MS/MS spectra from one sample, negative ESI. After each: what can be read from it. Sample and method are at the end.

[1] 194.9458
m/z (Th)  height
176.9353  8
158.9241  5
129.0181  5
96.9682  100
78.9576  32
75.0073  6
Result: Reads as inorganic or metal-containing ion. Observed at 12 s. Energy setting: 32.5.

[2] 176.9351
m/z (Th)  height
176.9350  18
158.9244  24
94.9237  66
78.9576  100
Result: Reads as inorganic or metal-containing ion. Observed at 13 s. Energy setting: 32.5.

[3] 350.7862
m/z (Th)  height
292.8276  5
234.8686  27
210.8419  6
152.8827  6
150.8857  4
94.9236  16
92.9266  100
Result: Reads as inorganic or metal-containing ion. Observed at 15 s. Energy setting: 32.5.

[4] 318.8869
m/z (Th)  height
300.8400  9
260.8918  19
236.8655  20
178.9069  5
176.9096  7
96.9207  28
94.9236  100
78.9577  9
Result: Reads as inorganic or metal-containing ion. The spectrum may be mixed. Observed at 18 s. Energy setting: 32.5.

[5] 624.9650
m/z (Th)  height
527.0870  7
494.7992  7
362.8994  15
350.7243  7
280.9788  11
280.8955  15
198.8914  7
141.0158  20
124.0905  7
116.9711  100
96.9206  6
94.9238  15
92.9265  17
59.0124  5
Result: Reads as inorganic or metal-containing ion. The spectrum may be mixed. Observed at 20 s. Energy setting: 32.5.

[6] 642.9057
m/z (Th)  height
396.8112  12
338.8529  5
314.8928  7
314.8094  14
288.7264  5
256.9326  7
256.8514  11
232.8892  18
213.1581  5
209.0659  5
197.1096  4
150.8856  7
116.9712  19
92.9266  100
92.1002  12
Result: Reads as inorganic or metal-containing ion. Observed at 21 s. Energy setting: 32.5.

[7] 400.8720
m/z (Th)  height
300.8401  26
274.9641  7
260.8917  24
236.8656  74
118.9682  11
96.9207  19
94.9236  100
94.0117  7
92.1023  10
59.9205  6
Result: Reads as inorganic or metal-containing ion. Observed at 22 s. Energy setting: 32.5.

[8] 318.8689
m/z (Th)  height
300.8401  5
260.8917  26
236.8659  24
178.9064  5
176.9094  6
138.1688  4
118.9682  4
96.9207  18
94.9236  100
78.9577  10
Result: Reads as inorganic or metal-containing ion. The spectrum may be mixed. Observed at 22 s. Energy setting: 32.5.

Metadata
Source: Homo sapiens
MS platform: Thermo Q Exactive Orbitrap
Material: melanoma cells
Method: negative ion mode, C18 reversed phase
Extract: methanol
Strain: A375
This injection: chromatography: Reversed phase; Phenomenex Kinetex C18 (30 x 2.1mm,1.7 um)
Dataset: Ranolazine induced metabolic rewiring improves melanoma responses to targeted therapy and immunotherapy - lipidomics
